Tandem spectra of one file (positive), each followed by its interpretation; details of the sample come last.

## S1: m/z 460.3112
89.060; 100.0 = C4H9O2+ | 133.086; 86.3 = C6H13O3+ | 415.253; 51.7 = C18H39O10+ (C2H7N lost)
177.112; 34.3 = C8H17O4+ | 460.311; 25.0 = precursor | 416.257; 7.5
221.138; 6.5 = C10H21O5+ | 87.044; 5.2 = C4H7O2+ | 327.201; 4.4 = C14H31O8+ (C6H15NO2 lost)
371.227; 4.2 = C16H35O9+ (C4H11NO lost) | 107.070; 3.5 | 283.175; 3.5
134.089; 3.3 | 131.070; 2.6
Annotation?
Tentatively PEG-10EO, CCOCCOCCOCCOCCOCCOCCOCCOCCOCCO (C20H42O10, [M+NH4]+). Retention 2.8 min.
Possible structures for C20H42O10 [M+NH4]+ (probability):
PEG-10EO, CCOCCOCCOCCOCCOCCOCCOCCOCCOCCO 0.55
other 0.45

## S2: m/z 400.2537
327.201; 100.0 = C14H31O8+ (C3H7NO lost) | 89.060; 98.1 = C4H9O2+ | 133.086; 89.0 = C6H13O3+
400.252; 86.4 = precursor | 73.028; 65.4 = C3H5O2+ | 330.109; 59.5
383.149; 59.1 | 167.070; 46.7 = C9H11O3+ | 355.196; 46.6 = C15H31O9+ (C2H7N lost)
177.112; 34.6 = C8H17O4+ | 315.085; 33.4 | 351.124; 21.1
181.050; 16.7 = C9H9O4+ | 101.059; 15.0 = C5H9O2+
What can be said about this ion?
C17H38NO9+; most likely C17H34O9 as [M+NH4]+. No structure assigned. A better scan would help confirm this. Retention 2.8 min.
Possible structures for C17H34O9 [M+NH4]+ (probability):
CCOC(=O)CCOCCOCCOCCOCCOCCOCCO 0.18
OCCOCCOCCOCCOCCOCCOCCOCC1CO1 0.08
other 0.74

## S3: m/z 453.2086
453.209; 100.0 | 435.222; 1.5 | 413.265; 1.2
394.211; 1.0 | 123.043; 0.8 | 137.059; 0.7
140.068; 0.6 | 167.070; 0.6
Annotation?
Tentative composition C18H38KO10+. Another ion of the same compound would help confirm this. Retention 2.9 min.

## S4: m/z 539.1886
539.187; 100.0 = precursor | 175.036; 21.6 = C8H8NaO3+ | 181.049; 13.7 = C9H9O4+
479.247; 6.0 | 329.083; 1.7 = C12H18NaO9+ | 491.168; 1.6 = C26H28NaO8+ (CH4O2 lost)
477.173; 1.4 | 185.081; 1.3 = C9H13O4+ | 85.028; 1.2 = C4H5O2+
176.040; 1.1 | 232.069; 0.6 | 175.060; 0.6
182.052; 0.6 | 199.060; 0.6
Best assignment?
C27H32NaO10+; most likely C27H32O10 as [M+Na]+. No structure assigned. Retention 2.9 min.
Possible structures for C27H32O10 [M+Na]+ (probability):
COc1cc(C(O)C(CO)Oc2ccc(C(O)C(CO)c3ccc(O)c(OC)c3)cc2OC)ccc1O 0.24
other 0.76

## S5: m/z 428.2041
184.073; 100.0 = C5H15NO4P+ | 104.107; 78.3 = C5H14NO+ | 428.203; 32.1 = precursor
86.096; 12.5 = C5H12N+ | 231.054; 8.7 | 103.039; 7.3 = C4H7O3+
387.132; 6.8 | 89.060; 6.7 = C4H9O2+ | 410.193; 6.5 = C17H33NO8P+ (H2O lost)
133.086; 4.1 = C6H13O3+ | 249.064; 3.9 | 125.000; 3.5
60.081; 3.4 | 185.077; 3.2
What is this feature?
Probably LPC 9:1;O2, C17H34NO9P, as [M+H]+. Retention 2.9 min.

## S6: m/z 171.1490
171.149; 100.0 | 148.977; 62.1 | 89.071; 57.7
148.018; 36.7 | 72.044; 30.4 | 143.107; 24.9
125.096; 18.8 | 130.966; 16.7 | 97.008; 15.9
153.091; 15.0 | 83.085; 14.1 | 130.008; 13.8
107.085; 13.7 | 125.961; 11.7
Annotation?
Tentative composition C9H19N2O+. Retention 2.9 min.

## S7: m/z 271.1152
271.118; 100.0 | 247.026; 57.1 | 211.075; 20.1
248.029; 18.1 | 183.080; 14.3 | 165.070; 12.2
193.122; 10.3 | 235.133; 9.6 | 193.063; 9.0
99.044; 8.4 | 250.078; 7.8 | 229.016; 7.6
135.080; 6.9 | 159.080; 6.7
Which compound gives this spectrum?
Fragments with one fitting formula: 135.080 C9H11O+, 99.044 C5H7O2+. No formula scored well. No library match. Retention 2.9 min.

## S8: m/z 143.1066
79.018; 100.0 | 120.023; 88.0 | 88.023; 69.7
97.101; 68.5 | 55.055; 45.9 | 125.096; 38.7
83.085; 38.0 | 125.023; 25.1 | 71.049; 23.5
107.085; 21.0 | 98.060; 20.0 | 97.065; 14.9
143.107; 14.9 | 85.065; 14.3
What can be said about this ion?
The ion is C8H15O2+. Possibly formed in the source. Retention 2.9 min.

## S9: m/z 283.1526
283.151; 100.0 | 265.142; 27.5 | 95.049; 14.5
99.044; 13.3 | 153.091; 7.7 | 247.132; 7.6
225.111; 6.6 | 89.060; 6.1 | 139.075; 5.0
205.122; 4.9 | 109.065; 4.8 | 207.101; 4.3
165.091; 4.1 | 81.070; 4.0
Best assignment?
Neutral losses: H2O to 265.142, 2 H2O to 247.132. Fragments with one fitting formula: 165.091 C10H13O2+, 139.075 C8H11O2+, 109.065 C7H9O+, 99.044 C5H7O2+, 95.049 C6H7O+, 89.060 C4H9O2+, 81.070 C6H9+. No formula scored well. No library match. Retention 3.0 min.

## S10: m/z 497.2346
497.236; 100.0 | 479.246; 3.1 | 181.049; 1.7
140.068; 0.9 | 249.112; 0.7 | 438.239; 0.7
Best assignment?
Tentative composition C20H42KO11+. Another ion of the same compound would help confirm this. Retention 3.0 min.

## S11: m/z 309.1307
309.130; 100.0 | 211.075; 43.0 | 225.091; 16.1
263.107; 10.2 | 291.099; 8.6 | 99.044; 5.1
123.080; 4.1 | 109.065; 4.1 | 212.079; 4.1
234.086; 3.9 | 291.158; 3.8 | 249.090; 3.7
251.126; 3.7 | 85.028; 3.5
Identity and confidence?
The ion is C14H22NaO6+. A better scan would help confirm this. Retention 3.0 min.

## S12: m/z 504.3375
89.060; 100.0 = C4H9O2+ | 133.086; 80.9 = C6H13O3+ | 459.279; 35.3 = C20H43O11+ (C2H7N lost)
177.112; 32.2 = C8H17O4+ | 504.337; 23.9 = precursor | 87.044; 6.7 = C4H7O2+
221.138; 6.0 = C10H21O5+ | 460.283; 4.5 | 131.070; 3.7
283.174; 3.5 | 239.149; 2.7 | 90.063; 2.6
415.253; 2.6 | 134.089; 2.6
Which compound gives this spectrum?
Tentatively CCOCCOCCOCCOCCOCCOCCOCCOCCOCCOCCO (C22H46O11, [M+NH4]+). Retention 3.0 min.
Possible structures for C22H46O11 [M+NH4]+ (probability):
CCOCCOCCOCCOCCOCCOCCOCCOCCOCCOCCO 0.64
OCCOCCOCCOCCOCCCCOCCOCCOCCOCCOCCO 0.03
other 0.33

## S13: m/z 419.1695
330.109; 100.0 = C18H18O6+• | 315.086; 46.6 = C17H15O6+ (C5H12O2 lost) | 167.070; 45.1 = C9H11O3+
217.085; 16.8 = C13H13O3+ | 383.148; 15.5 = C22H23O6+ (2 H2O lost) | 205.086; 13.5 = C12H13O3+
331.113; 13.0 | 247.096; 12.0 = C14H15O4+ (C8H12O4 lost) | 401.157; 11.7
192.039; 10.8 | 173.060; 8.6 = C11H9O2+ | 343.117; 7.7 = C19H19O6+ (C3H8O2 lost)
419.175; 7.4 = precursor | 219.101; 7.4 = C13H15O3+
Identity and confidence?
Likely syringaresinol, COc1cc(C2OCC3C(c4cc(OC)c(O)c(OC)c4)OCC23)cc(OC)c1O or a close isomer (C22H26O8, [M+H]+). Retention 3.0 min.
Possible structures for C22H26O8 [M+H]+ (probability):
syringaresinol, COc1cc(C2OCC3C(c4cc(OC)c(O)c(OC)c4)OCC23)cc(OC)c1O 0.43
other 0.57

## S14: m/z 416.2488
89.060; 100.0 = C4H9O2+ | 73.028; 93.5 = C3H5O2+ | 133.086; 68.9 = C6H13O3+
371.227; 26.0 = C16H35O9+ (CH3NO lost) | 177.112; 22.5 = C8H17O4+ | 399.222; 12.0 = C17H35O10+ (NH3 lost)
205.107; 8.9 = C9H17O5+ | 167.070; 5.7 = C9H11O3+ | 87.044; 4.0 = C4H7O2+
283.175; 3.5 | 327.200; 3.4 | 221.138; 3.3
372.230; 3.3 | 181.049; 3.3
Which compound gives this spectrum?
C17H38NO10+; most likely C17H34O10 as [M+NH4]+. No structure assigned. Class: Carboxylic acids and derivatives. Retention 3.0 min.
Possible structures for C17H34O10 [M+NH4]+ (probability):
O=COCCOCCOCCOCCOCCOCCOCCOCCO (in silico) 0.21
other 0.79

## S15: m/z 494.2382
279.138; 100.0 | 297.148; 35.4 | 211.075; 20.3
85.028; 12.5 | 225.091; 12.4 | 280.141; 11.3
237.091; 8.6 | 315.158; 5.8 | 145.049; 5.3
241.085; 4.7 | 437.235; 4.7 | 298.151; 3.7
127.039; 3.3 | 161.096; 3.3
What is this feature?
C25H36NO9+; most likely C25H32O9 as [M+NH4]+. No structure assigned. Some main peaks are unassigned, so the spectrum may be mixed. Retention 3.0 min.

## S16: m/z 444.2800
89.060; 100.0 = C4H9O2+ | 133.086; 85.8 = C6H13O3+ | 444.279; 80.8 = precursor
73.028; 80.5 = C3H5O2+ | 371.227; 69.8 = C16H35O9+ (C3H7NO lost) | 399.221; 35.6 = C17H35O10+ (C2H7N lost)
177.112; 34.4 = C8H17O4+ | 205.106; 16.6 = C9H17O5+ | 137.060; 14.0 = C8H9O2+
327.201; 8.8 = C14H31O8+ (C5H11NO2 lost) | 87.044; 7.4 = C4H7O2+ | 145.049; 7.3 = C6H9O4+
283.174; 7.2 = C12H27O7+ (C7H15NO3 lost) | 101.060; 6.8 = C5H9O2+
What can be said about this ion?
Tentative composition C19H42NO10+. Retention 3.0 min.
Possible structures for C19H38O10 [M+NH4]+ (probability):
CCOC(=O)CCOCCOCCOCCOCCOCCOCCOCCO 0.45
other 0.55

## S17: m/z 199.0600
140.047; 100.0 = C7H8O3+• | 155.070; 32.3 = C8H11O3+ (CO2 lost) | 95.049; 21.3 = C6H7O+ (C3H4O4 lost)
123.044; 19.9 = C7H7O2+ (C2H4O3 lost) | 125.002; 11.2 | 146.961; 9.0
128.951; 7.5 | 176.013; 6.0 | 181.050; 5.8 = C9H9O4+ (H2O lost)
158.003; 5.7 | 181.086; 4.2 | 199.059; 4.2 = precursor
158.961; 3.9 | 141.050; 3.8
What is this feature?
[M+H]+ of C9H10O5; a weak lead is Syringic acid, COc1cc(C(=O)O)cc(OC)c1O or something close to it. Retention 3.1 min.
Possible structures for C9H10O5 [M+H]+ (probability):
Syringic acid, COc1cc(C(=O)O)cc(OC)c1O 0.41
3-Hydroxy-4,5-dimethoxybenzoic acid, COc1cc(C(=O)O)cc(O)c1OC 0.18
other 0.41

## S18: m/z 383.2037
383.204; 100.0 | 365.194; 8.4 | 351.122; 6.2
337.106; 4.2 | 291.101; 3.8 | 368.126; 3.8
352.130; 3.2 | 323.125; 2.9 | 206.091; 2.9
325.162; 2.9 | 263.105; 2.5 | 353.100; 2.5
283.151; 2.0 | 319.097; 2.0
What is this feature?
Tentative composition C18H32NaO7+. A better scan would help confirm this. Retention 3.1 min.

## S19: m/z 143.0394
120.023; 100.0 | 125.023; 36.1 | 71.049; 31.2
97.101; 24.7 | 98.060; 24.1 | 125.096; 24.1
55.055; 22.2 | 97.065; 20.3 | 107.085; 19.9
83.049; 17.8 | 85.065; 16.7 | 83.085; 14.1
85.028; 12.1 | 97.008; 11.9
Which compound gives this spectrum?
Fragments with one fitting formula: 98.060 C5H8NO+, 97.065 C6H9O+, 83.049 C5H7O+, 71.049 C4H7O+. No formula scored well. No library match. Retention 3.1 min.

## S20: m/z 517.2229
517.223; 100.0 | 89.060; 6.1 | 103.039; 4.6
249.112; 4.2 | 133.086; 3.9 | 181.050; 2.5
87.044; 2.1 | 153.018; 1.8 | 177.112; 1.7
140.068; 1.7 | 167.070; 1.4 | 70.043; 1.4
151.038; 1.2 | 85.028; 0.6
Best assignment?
Fragments with one fitting formula: 151.038 C8H7O3+, 133.086 C6H13O3+, 103.039 C4H7O3+, 89.060 C4H9O2+, 87.044 C4H7O2+, 85.028 C4H5O2+. Tentative formulas, best first: C19H37N2O14+ (score 0.49, explains 85%); C31H33O7+ (score 0.16, explains 85%). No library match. Retention 3.1 min.

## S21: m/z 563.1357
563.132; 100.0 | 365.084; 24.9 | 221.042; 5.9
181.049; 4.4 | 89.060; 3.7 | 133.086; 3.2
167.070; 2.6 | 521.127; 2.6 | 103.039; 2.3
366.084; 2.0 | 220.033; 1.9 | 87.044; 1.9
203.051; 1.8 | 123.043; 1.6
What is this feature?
Fragments with one fitting formula: 167.070 C9H11O3+, 133.086 C6H13O3+, 103.039 C4H7O3+, 89.060 C4H9O2+, 87.044 C4H7O2+. No formula scored well. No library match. Retention 3.1 min.

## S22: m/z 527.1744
181.049; 100.0 = C9H9O4+ | 185.081; 12.8 = C9H13O4+ | 199.060; 6.1 = C9H11O5+
325.091; 5.4 = C15H17O8+ | 151.039; 5.0 = C8H7O3+ | 182.053; 5.0
153.054; 3.8 | 155.070; 3.1 | 167.070; 2.7
109.028; 2.6 | 343.103; 2.5 | 87.044; 2.4
85.028; 2.4 | 140.046; 2.0
Annotation?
[M+H]+ of C24H30O13; a weak lead is COc1cc(C(=O)OCC2OC(Oc3cc(OC)c(OC)c(OC)c3)C(O)C(O)C2O)cc(OC)c1O or something close to it. Retention 3.1 min.
Possible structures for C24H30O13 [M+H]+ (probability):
COc1cc(C(=O)OCC2OC(Oc3cc(OC)c(OC)c(OC)c3)C(O)C(O)C2O)cc(OC)c1O 0.12
COc1cc(OC)c(OC2OC(COC(=O)c3cc(OC)c(O)c(OC)c3)C(O)C(O)C2O)c(OC)c1 (in silico) 0.04
other 0.84

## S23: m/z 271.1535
211.075; 100.0 | 271.153; 93.8 = precursor | 193.122; 67.5 = C12H17O2+ (C2H6O3 lost)
235.132; 60.8 = C14H19O3+ (2 H2O lost) | 183.080; 58.7 = C13H11O+ (CH12O4 lost) | 165.070; 54.0
253.142; 49.1 = C14H21O4+ (H2O lost) | 99.044; 44.8 = C5H7O2+ (C9H16O3 lost) | 217.122; 37.6 = C14H17O2+ (3 H2O lost)
135.080; 34.0 = C9H11O+ (C5H12O4 lost) | 175.112; 31.1 = C12H15O+ (C2H8O4 lost) | 97.065; 29.5 = C6H9O+ (C8H14O4 lost)
125.059; 28.4 = C7H9O2+ (C7H14O3 lost) | 109.065; 28.0 = C7H9O+ (C7H14O4 lost)
Which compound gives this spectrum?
C14H23O5+; most likely C14H22O5 as [M+H]+. No structure assigned. A better scan would help confirm this. Retention 3.1 min.

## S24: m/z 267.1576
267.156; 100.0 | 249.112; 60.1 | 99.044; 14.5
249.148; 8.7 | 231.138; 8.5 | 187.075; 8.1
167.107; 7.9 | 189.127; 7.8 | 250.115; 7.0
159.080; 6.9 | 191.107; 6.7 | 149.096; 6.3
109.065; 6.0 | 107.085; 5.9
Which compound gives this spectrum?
Neutral losses: H2O to 249.148, 2 H2O to 231.138. Fragments with one fitting formula: 167.107 C10H15O2+, 149.096 C10H13O+, 109.065 C7H9O+, 107.085 C8H11+, 99.044 C5H7O2+. No formula scored well. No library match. Retention 3.1 min.

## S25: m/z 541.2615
541.262; 100.0 = precursor | 219.101; 40.3 = C13H15O3+ | 181.049; 21.6 = C9H9O4+
220.105; 11.1 | 189.091; 3.6 = C12H13O2+ | 137.059; 1.7 = C8H9O2+
151.039; 1.5 | 182.052; 1.3 | 140.068; 1.3
85.028; 1.2 | 201.091; 1.1 | 523.268; 1.1
123.044; 1.1 | 167.070; 0.9
Which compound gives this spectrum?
[M+K]+ of C22H46O12, probably undecaethylene glycol, OCCOCCOCCOCCOCCOCCOCCOCCOCCOCCOCCO. Another ion of the same compound would help confirm this. Retention 3.1 min.

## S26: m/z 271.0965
271.096; 100.0 = precursor | 211.075; 43.0 = C14H11O2+ (C2H4O2 lost) | 183.080; 35.0 = C13H11O+ (C3H4O3 lost)
165.070; 28.3 = C13H9+ (C3H6O4 lost) | 221.060; 16.4 = C15H9O2+ (CH6O2 lost) | 193.064; 11.9 = C14H9O+ (C2H6O3 lost)
119.049; 8.7 = C8H7O+ (C8H8O3 lost) | 99.044; 8.6 = C5H7O2+ (C11H8O2 lost) | 239.070; 8.1 = C15H11O3+ (CH4O lost)
181.049; 8.1 = C9H9O4+ (C7H6 lost) | 153.070; 8.1 = C12H9+ (C4H6O4 lost) | 91.054; 7.1 = C7H7+ (C9H8O4 lost)
155.085; 7.0 = C12H11+ (C4H4O4 lost) | 95.049; 6.5 = C6H7O+ (C10H8O3 lost)
What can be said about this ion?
[M+H]+ of C16H14O4; a weak lead is COc1cc(C=Cc2ccc(O)c(C=O)c2)ccc1O or something close to it. Retention 3.2 min.
Possible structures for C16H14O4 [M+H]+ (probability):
COc1cc(C=Cc2ccc(O)c(C=O)c2)ccc1O 0.12
COc1cc(C=Cc2ccc(O)cc2)cc(C=O)c1O (in silico) 0.05
other 0.83

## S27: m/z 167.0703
167.070; 100.0 = precursor | 84.960; 29.4 | 107.085; 18.9
149.096; 10.9 | 109.065; 10.9 = C7H9O+ (C2H2O2 lost) | 121.101; 9.2
102.970; 8.8 | 120.981; 6.5 | 107.049; 6.4 = C7H7O+ (C2H4O2 lost)
79.054; 6.0 = C6H7+ (C3H4O3 lost) | 93.070; 5.8 = C7H9+ (C2H2O3 lost) | 149.060; 5.5 = C9H9O2+ (H2O lost)
125.060; 4.9 = C7H9O2+ (C2H2O lost) | 95.049; 4.6 = C6H7O+ (C3H4O2 lost)
Which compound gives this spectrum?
C9H11O3+; most likely C9H10O3 as [M+H]+. No structure assigned. Retention 3.2 min.

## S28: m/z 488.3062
73.028; 100.0 = C3H5O2+ | 89.060; 89.8 = C4H9O2+ | 133.086; 84.7 = C6H13O3+
488.306; 65.8 = precursor | 415.253; 37.2 = C18H39O10+ (C3H7NO lost) | 177.112; 31.2 = C8H17O4+
443.248; 25.7 = C19H39O11+ (C2H7N lost) | 205.107; 16.1 = C9H17O5+ | 181.050; 8.4 = C9H9O4+
87.044; 6.9 = C4H7O2+ | 221.138; 6.8 = C10H21O5+ | 327.202; 5.4 = C14H31O8+ (C7H15NO3 lost)
416.256; 4.9 | 283.175; 4.7 = C12H27O7+
What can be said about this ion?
C21H46NO11+; most likely C21H42O11 as [M+NH4]+. No structure assigned. Retention 3.2 min.
Possible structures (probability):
CCOC(=O)CCOCCOCCOCCOCCOCCOCCOCCOCCO as [M+NH4]+ 0.27
OCCOCCOCCOCCOCCOCCOCCOCCOCCOCC1CO1 as [M+NH4]+ 0.07
NCOCCOCCOCCOCCOCCOCCOCCOCCOCCOCCO as [M+H]+ 0.03
O=CCCOCCOCCOCCOCCOCCOCCOCCOCCOCCO as [M+NH4]+ (in silico) 0.03
other 0.60

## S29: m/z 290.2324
227.164; 100.0 = C13H23O3+ (C2H9NO lost) | 181.049; 99.0 | 127.112; 54.5 = C8H15O+ (C7H17NO3 lost)
209.153; 46.8 = C13H21O2+ (C2H11NO2 lost) | 139.039; 36.5 | 109.101; 29.8 = C8H13+ (C7H19NO4 lost)
99.044; 19.8 = C5H7O2+ (C10H25NO2 lost) | 123.044; 18.8 = C7H7O2+ (C8H25NO2 lost) | 123.080; 18.1 = C8H11O+ (C7H21NO3 lost)
151.111; 16.9 = C10H15O+ (C5H17NO3 lost) | 109.065; 14.9 = C7H9O+ (C8H23NO3 lost) | 217.122; 13.9
133.101; 13.8 = C10H13+ (C5H19NO4 lost) | 191.143; 13.6 = C13H19O+ (C2H13NO3 lost)
Identity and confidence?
C15H32NO4+; most likely C15H28O4 as [M+NH4]+. No structure assigned. Retention 3.2 min.

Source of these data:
Source given for the study: built environment
MS platform: Q Exactive
This injection: material: plastic surface swab; extract: 50% ethanol; setting: research building; method: C18 positive ESI Q Exactive Plus; surface location: water_fountain
Data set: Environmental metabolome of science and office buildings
Keywords: built environment
Accession: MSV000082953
